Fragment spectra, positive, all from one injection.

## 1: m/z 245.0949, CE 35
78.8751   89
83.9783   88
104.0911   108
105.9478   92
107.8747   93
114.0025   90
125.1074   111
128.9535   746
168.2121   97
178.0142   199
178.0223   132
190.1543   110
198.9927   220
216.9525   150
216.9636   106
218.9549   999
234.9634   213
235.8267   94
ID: Ion formula C10H17N2O3S+; adduct and structure open. This ion alone may not settle the call. Much of the strong signal is not assigned to this ion. Retention 1108 s.

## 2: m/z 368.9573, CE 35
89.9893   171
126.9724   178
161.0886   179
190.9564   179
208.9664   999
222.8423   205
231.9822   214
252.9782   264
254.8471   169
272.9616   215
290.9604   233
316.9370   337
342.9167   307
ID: Reads as inorganic or metal-containing ion. Retention 1191 s.

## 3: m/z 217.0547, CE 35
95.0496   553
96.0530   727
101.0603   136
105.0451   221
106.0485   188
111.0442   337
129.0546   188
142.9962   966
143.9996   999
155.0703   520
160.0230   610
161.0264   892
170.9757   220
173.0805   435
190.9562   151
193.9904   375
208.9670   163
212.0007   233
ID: Small ions: 155.0703 C8H11O3+, 129.0546 C6H9O3+, 111.0442 C6H7O2+, 105.0451 C6H5N2+, 101.0603 C5H9O2+, 95.0496 C6H7O+. No confident formula. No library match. Retention 1209 s.

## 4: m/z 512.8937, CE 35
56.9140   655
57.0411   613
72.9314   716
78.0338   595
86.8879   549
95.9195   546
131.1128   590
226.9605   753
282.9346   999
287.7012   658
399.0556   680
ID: Reads as inorganic or metal-containing ion. Retention 1249 s.

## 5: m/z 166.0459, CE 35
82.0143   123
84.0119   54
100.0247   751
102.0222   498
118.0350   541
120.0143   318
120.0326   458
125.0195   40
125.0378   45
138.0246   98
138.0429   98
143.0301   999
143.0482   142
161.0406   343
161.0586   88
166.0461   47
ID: Reads as magnesium adduct ion (MgC5H8N3O2+). The spectrum may be mixed. Retention 1334 s.

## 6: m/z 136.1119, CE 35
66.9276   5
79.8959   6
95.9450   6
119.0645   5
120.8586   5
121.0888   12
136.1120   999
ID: Ion formula C9H14N+; adduct and structure open. Retention 1353 s.

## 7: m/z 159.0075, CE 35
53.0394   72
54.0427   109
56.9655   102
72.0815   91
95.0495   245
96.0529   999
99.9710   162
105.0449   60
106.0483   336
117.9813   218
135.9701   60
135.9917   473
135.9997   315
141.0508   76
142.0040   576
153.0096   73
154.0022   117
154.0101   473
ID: No confident formula. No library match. The spectrum may be mixed. Retention 1393 s.

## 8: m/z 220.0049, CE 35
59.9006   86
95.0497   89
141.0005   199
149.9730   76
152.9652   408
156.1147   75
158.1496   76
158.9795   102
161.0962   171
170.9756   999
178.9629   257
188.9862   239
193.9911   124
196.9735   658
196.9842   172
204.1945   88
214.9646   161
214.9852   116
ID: Reads as inorganic or metal-containing ion. Retention 1428 s.

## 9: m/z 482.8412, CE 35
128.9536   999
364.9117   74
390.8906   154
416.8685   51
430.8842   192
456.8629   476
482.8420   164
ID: Reads as inorganic or metal-containing ion. Retention 1450 s.

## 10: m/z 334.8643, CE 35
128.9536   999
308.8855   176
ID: Reads as inorganic or metal-containing ion. Retention 1458 s.

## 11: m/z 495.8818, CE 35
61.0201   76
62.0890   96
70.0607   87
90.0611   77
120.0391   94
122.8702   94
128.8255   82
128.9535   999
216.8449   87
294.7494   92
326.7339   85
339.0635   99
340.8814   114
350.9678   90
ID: Reads as inorganic or metal-containing ion. Retention 1490 s.

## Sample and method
Acquired on: Q Exactive
This injection: time: 96 hours; dose: 90 nM; latitude and longitude as deposited: 48.15 N, 123.01 W; material: marine particulate matter on filter; setting: Puget Sound seawater, 8 m depth, summer; method: HILIC positive mode DDA; treatment: 13C7,15N-labelled homarine
Study: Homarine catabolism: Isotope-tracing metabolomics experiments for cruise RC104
